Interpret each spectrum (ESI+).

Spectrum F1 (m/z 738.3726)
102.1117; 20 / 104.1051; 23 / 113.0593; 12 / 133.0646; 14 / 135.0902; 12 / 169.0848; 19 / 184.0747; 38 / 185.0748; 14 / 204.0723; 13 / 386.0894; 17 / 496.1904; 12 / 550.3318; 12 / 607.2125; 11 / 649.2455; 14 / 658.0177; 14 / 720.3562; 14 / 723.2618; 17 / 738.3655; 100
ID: Neutral losses: H2O to 720.3562. No formula scored well. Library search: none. RT 4.1 min.

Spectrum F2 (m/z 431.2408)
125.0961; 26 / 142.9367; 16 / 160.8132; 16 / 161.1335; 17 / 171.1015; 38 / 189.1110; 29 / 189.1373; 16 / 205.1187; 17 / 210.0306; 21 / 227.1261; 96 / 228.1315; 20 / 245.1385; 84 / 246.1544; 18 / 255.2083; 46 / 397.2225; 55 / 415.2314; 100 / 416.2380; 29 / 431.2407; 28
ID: Neutral losses: C6H8O6 to 255.2083. No formula scored well. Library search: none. RT 4.5 min.

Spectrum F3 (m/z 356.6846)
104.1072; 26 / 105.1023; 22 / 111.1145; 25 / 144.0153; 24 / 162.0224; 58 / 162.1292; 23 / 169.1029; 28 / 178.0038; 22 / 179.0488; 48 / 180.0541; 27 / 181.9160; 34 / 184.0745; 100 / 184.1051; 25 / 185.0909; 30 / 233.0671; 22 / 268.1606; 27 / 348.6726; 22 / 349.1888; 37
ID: Low-mass fragments fit 105.1023 C4H13N2O+, 104.1072 C5H14NO+. Possible markers: 104.1072 (choline). No formula scored well. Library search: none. RT 3.8 min.

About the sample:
Organism or sample type: Homo sapiens
Mass spectrometer: maXis
Study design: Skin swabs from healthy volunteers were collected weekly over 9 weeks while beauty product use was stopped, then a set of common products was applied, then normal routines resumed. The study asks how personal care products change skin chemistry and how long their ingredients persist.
Clinical group: healthy
Time: week 1.5
Method: C18 positive ESI, maXis Q-TOF
Material: skin swab, Armpit
Treatment: no beauty products
Project: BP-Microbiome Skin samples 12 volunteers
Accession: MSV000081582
